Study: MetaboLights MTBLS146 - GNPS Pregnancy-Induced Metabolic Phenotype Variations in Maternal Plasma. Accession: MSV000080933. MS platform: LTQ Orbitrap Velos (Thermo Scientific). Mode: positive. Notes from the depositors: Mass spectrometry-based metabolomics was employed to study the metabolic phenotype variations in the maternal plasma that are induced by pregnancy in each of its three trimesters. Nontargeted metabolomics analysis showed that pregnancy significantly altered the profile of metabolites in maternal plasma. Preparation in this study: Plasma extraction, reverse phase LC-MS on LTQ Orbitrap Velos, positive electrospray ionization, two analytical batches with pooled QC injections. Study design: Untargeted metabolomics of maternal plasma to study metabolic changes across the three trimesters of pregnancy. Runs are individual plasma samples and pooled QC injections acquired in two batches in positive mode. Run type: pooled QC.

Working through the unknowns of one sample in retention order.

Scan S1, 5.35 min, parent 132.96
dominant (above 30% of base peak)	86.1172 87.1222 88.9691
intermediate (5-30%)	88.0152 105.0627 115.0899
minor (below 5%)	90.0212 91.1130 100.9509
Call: Likely inorganic or metal-containing ion. A better scan would help confirm this.

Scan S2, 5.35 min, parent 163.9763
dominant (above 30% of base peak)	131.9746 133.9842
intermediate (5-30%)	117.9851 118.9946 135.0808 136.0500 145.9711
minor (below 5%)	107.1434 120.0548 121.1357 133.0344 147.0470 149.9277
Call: Likely inorganic or metal-containing ion. A better scan would help confirm this.

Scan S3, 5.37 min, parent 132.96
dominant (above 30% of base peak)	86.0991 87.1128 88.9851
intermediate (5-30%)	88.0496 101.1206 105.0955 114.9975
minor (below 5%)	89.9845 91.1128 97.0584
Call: Likely inorganic or metal-containing ion. A better scan would help confirm this.

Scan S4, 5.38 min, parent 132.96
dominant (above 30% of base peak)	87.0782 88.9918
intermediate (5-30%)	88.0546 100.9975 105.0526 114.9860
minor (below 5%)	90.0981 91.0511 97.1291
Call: Likely inorganic or metal-containing ion. A better scan would help confirm this.

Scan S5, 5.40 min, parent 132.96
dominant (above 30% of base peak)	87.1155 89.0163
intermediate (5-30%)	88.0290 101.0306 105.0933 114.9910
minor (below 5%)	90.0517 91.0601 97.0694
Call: Likely inorganic or metal-containing ion. A better scan would help confirm this.

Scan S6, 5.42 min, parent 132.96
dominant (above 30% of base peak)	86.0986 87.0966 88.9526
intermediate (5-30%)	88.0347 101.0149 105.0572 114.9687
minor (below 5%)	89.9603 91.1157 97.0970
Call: Likely inorganic or metal-containing ion. A better scan would help confirm this.

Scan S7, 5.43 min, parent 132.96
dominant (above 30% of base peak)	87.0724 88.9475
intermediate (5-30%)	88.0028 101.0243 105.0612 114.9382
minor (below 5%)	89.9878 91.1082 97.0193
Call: Likely inorganic or metal-containing ion. A better scan would help confirm this.

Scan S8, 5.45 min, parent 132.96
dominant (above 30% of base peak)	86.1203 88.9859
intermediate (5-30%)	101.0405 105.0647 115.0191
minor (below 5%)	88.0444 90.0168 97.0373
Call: Likely inorganic or metal-containing ion. A better scan would help confirm this.

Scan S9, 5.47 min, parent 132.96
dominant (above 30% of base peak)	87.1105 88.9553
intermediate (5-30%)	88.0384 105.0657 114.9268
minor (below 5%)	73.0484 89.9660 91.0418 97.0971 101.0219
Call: Likely inorganic or metal-containing ion. A better scan would help confirm this.

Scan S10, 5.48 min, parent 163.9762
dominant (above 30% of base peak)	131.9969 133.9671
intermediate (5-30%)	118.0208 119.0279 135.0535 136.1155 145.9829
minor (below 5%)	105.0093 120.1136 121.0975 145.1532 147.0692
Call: Likely inorganic or metal-containing ion. A better scan would help confirm this.

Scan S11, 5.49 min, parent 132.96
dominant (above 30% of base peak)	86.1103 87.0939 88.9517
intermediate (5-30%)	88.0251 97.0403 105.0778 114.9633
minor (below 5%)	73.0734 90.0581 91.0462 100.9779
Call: Likely inorganic or metal-containing ion. A better scan would help confirm this.

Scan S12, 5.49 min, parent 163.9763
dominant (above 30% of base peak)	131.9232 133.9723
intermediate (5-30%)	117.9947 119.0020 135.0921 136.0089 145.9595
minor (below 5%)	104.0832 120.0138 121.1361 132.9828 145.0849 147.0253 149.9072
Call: Likely inorganic or metal-containing ion. A better scan would help confirm this.

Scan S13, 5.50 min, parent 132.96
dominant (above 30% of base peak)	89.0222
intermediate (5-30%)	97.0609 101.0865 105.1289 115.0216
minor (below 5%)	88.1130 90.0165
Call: Likely inorganic or metal-containing ion. A better scan would help confirm this.

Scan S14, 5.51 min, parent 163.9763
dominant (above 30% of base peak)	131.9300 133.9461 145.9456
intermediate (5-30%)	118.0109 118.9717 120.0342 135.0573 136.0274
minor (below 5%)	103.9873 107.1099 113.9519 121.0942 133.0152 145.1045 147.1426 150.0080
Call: Likely inorganic or metal-containing ion. A better scan would help confirm this.

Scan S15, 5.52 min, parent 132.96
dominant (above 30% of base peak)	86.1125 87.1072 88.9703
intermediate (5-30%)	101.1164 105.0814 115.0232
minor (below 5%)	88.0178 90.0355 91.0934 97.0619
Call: Likely inorganic or metal-containing ion. A better scan would help confirm this.

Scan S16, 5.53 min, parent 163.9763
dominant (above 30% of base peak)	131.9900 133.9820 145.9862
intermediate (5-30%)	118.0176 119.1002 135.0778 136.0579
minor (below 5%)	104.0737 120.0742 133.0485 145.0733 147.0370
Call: Likely inorganic or metal-containing ion. A better scan would help confirm this.

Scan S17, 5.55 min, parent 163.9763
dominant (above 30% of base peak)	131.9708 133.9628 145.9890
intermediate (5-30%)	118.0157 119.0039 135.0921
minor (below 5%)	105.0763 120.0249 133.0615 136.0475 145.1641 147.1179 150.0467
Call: Likely inorganic or metal-containing ion.

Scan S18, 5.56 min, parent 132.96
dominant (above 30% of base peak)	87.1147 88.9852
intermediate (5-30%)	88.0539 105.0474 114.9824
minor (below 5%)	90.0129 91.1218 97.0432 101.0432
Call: Likely inorganic or metal-containing ion. A better scan would help confirm this.

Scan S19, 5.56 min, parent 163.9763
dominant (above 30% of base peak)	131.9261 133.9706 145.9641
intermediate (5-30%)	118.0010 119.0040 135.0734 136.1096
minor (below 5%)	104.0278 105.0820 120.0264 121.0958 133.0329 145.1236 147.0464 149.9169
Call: Likely inorganic or metal-containing ion. A better scan would help confirm this.

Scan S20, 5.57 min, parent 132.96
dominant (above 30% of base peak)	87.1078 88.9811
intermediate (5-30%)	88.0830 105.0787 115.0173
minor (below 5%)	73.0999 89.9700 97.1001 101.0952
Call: Likely inorganic or metal-containing ion. A better scan would help confirm this.

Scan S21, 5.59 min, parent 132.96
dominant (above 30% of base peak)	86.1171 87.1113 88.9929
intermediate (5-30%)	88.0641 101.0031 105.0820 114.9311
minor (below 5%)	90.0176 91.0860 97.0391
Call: Likely inorganic or metal-containing ion. A better scan would help confirm this.

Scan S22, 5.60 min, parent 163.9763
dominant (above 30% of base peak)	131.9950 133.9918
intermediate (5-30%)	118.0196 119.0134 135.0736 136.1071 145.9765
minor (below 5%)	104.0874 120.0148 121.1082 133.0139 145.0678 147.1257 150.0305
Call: Likely inorganic or metal-containing ion. A better scan would help confirm this.

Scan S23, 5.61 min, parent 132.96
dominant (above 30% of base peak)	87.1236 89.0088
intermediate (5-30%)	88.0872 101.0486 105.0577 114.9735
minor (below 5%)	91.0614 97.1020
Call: Likely inorganic or metal-containing ion. A better scan would help confirm this.

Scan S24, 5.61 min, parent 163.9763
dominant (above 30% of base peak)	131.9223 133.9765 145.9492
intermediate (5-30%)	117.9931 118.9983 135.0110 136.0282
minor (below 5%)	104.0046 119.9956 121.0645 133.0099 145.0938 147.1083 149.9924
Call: Likely inorganic or metal-containing ion. A better scan would help confirm this.

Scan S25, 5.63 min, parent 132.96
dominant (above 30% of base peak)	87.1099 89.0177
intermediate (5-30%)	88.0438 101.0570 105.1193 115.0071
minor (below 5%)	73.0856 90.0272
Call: Likely inorganic or metal-containing ion. A better scan would help confirm this.
